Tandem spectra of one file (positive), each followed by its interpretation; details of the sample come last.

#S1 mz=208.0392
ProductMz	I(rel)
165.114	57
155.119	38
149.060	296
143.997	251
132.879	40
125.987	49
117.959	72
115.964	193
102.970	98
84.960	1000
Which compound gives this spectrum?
Reads as inorganic or metal-containing ion. Estimated probability 0.80. Observed at 5.8 min.

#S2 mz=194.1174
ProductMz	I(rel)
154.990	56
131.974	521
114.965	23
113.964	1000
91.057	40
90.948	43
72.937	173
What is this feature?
The ion is C11H16NO2+. This scan alone may not settle the call. Some main peaks are unassigned, so the spectrum may be mixed. Observed at 5.9 min.

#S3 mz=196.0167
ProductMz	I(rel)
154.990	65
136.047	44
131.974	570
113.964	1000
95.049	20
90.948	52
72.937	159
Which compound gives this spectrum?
Reads as inorganic or metal-containing ion. Estimated probability 0.80. Observed at 5.6 min.

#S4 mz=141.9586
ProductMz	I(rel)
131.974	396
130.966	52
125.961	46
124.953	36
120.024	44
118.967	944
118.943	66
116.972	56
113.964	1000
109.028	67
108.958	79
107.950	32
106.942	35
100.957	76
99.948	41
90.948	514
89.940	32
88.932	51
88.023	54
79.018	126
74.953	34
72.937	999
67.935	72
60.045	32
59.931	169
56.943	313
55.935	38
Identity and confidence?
Reads as inorganic or metal-containing ion. Estimated probability 0.80. Observed at 5.9 min.

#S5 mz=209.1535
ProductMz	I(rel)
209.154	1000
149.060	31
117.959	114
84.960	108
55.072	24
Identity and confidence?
Tentative composition C13H21O2+. Observed at 5.7 min.

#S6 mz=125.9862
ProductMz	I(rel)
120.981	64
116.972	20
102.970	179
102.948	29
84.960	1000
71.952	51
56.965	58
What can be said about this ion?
Reads as inorganic or metal-containing ion. Estimated probability 0.80. Observed at 5.9 min.

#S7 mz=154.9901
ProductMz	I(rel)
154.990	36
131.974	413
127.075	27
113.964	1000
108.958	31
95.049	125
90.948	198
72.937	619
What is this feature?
Reads as inorganic or metal-containing ion. Estimated probability 0.80. Observed at 5.7 min.

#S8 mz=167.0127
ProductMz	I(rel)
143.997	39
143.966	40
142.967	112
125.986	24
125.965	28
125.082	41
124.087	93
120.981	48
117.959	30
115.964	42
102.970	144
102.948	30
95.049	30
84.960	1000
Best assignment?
Reads as inorganic or metal-containing ion. Estimated probability 0.80. Observed at 5.7 min.

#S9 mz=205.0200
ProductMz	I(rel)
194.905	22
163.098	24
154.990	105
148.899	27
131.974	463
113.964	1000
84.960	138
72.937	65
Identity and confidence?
Reads as inorganic or metal-containing ion. Estimated probability 0.80. Observed at 5.8 min.

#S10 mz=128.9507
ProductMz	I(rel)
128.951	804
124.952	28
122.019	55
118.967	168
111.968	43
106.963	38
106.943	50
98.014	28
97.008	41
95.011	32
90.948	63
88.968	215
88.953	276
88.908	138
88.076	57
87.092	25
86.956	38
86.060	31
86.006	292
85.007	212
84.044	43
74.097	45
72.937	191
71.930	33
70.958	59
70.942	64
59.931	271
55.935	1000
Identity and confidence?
Reads as inorganic or metal-containing ion. Estimated probability 0.80. Observed at 6.0 min.

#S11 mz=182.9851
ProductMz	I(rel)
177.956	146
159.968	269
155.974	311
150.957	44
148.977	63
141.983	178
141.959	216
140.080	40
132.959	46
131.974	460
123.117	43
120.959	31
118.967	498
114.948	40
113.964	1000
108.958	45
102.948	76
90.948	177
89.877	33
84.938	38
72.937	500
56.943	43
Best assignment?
Reads as inorganic or metal-containing ion. Estimated probability 0.80. Observed at 5.6 min.

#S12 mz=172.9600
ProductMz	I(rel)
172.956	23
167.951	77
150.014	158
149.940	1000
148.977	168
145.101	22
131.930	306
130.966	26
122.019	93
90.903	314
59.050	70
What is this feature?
Reads as inorganic or metal-containing ion. Estimated probability 0.80. Observed at 5.7 min.

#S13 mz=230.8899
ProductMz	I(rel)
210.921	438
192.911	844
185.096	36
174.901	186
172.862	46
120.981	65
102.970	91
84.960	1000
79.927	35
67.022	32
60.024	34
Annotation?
Reads as inorganic or metal-containing ion. Estimated probability 0.80. Observed at 6.0 min.

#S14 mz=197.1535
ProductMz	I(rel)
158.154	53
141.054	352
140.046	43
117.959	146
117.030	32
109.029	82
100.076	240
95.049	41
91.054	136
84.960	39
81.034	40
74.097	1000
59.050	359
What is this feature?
Tentative composition C12H21O2+. Some main peaks are unassigned, so the spectrum may be mixed. Observed at 5.9 min.

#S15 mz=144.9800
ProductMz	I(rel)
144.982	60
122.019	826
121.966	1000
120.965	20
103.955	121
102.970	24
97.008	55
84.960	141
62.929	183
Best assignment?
Reads as inorganic or metal-containing ion. Estimated probability 0.80. Observed at 5.8 min.

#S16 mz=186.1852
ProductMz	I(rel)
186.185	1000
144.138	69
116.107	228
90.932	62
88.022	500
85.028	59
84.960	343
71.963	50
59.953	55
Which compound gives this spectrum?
Ion C11H24NO+, likely [M+H]+ of C11H23NO; structure open. Observed at 5.7 min.

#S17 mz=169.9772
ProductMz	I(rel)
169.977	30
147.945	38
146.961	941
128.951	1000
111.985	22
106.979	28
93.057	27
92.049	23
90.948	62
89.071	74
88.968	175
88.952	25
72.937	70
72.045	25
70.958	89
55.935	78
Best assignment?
Reads as inorganic or metal-containing ion. Estimated probability 0.80. Observed at 6.0 min.

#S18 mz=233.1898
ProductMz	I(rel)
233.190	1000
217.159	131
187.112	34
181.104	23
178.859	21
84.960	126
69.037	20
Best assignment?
Ion C16H25O+, likely [M+H]+ of C16H24O; structure open. Observed at 5.8 min.

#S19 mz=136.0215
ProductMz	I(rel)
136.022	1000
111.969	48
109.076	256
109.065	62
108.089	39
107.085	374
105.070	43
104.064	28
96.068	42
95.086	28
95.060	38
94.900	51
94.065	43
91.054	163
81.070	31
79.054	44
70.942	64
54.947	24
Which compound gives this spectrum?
Tentative composition C7H6NS+. This spectrum alone may not be enough to confirm it. Observed at 5.7 min.

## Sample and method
MS platform: Q Exactive
Run type: blank
Study: SEED - Saliva Dataset
Accession: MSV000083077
